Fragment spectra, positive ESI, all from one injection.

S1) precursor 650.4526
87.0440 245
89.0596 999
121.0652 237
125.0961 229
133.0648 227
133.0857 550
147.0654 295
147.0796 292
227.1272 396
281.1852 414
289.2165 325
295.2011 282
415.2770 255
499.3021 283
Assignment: Small ions: 133.0857 C6H13O3+, 121.0652 C8H9O+, 89.0596 C4H9O2+, 87.0440 C4H7O2+. No formula scored well. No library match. Observed at 4.8 min.

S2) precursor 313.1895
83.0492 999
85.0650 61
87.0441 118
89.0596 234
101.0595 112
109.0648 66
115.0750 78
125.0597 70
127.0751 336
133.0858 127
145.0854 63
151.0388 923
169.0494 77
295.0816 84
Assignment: Small ions: 133.0858 C6H13O3+, 127.0751 C7H11O2+, 125.0597 C7H9O2+, 115.0750 C6H11O2+, 109.0648 C7H9O+, 101.0595 C5H9O2+, 89.0596 C4H9O2+, 87.0441 C4H7O2+, 85.0650 C5H9O+, 83.0492 C5H7O+. No formula scored well. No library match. Observed at 1.5 min.

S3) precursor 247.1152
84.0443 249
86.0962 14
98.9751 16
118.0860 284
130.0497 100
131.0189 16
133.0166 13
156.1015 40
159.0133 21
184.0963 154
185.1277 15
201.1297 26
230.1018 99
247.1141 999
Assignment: Ion formula probably C9H20NaO6+. Another ion of the same compound would help confirm this. Observed at 0.5 min.

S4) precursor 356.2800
81.0700 113 C6H9+
93.0697 26 C7H9+
95.0490 24 C6H7O+
95.0855 42 C7H11+
97.0649 22 C6H9O+
98.0963 33 C6H12N+
123.1167 231 C9H15+
135.0808 18
154.1589 31 C10H20N+
274.1167 23
287.1150 18
303.1596 22
338.1314 19
356.2792 999 C20H38NO4+ precursor
Assignment: Tentatively CN1C(C)(C)CC(OC(=O)CCCCCCCCC(=O)O)CC1(C)C or a related isomer (C20H37NO4, [M+H]+). Class: Fatty Acyls. Estimated probability 0.51. Observed at 3.6 min.
Possible structures for C20H37NO4 [M+H]+ (probability): CN1C(C)(C)CC(OC(=O)CCCCCCCCC(=O)O)CC1(C)C, p=0.30 | CN1CCC(OC(=O)CCCCCCCCC(=O)O)C(C)(C)C1(C)C, p=0.09 | CN1C(C)(C)CCC(OC(=O)CCCCCCCCC(=O)O)C1(C)C, p=0.04 | something else, p=0.57

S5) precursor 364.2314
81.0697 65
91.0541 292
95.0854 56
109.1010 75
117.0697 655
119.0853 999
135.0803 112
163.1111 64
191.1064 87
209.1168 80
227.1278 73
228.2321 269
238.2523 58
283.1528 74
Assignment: Ranked ion formulas (unconfirmed): C17H34NO7+ (score 0.73, explains 89%). If right, neutral C17H30O7, [M+NH4]+. Assuming C17H34NO7+: main product ions: 283.1528 C15H23O5+, 228.2321 C14H30NO+, 191.1064 C12H15O2+, 163.1111 C11H15O+, 119.0853 C9H11+, 117.0697 C9H9+, 109.1010 C8H13+, 95.0854 C7H11+, 91.0541 C7H7+, 81.0697 C6H9+. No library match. Observed at 4.0 min.

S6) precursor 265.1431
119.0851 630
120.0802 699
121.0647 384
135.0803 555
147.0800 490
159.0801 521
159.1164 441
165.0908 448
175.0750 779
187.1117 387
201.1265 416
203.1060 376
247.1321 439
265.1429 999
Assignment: Mass differences fit H2O to 247.1321, CH2O2 + H2O to 201.1265, C6H10O4 to 119.0851. Small ions: 159.1164 C12H15+, 121.0647 C8H9O+, 120.0802 C8H10N+, 119.0851 C9H11+. No formula scored well. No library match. Observed at 1.6 min.

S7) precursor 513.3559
83.0854 612 C6H11+
93.0697 694 C7H9+
95.0854 999 C7H11+
97.1009 636 C7H13+
107.0854 833 C8H11+
109.1010 779 C8H13+
119.0850 673 C9H11+
121.1009 758 C9H13+
133.1011 635 C10H13+
135.1168 749 C10H15+
147.1168 846 C11H15+
161.1321 746 C12H17+
185.1320 815 C14H17+
191.1791 978 C14H23+
Assignment: Ion formula probably C30H50NaO5+. This scan alone may not settle the call. Estimated probability 0.81. Observed at 6.8 min.

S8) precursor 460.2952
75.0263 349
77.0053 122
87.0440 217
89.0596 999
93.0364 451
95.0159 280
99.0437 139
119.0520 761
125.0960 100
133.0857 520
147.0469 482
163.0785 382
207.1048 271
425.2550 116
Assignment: Small ions: 133.0857 C6H13O3+, 99.0437 C5H7O2+, 89.0596 C4H9O2+, 87.0440 C4H7O2+. No formula scored well. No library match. Observed at 3.5 min.

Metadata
Species named by the depositors: Homo sapiens
Acquired on: Q Exactive
Study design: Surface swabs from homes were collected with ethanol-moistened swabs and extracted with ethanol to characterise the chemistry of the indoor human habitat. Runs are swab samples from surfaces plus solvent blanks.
Extract: ethanol
Material: surface swab
Setting: house
Study: Homechem LCMS data
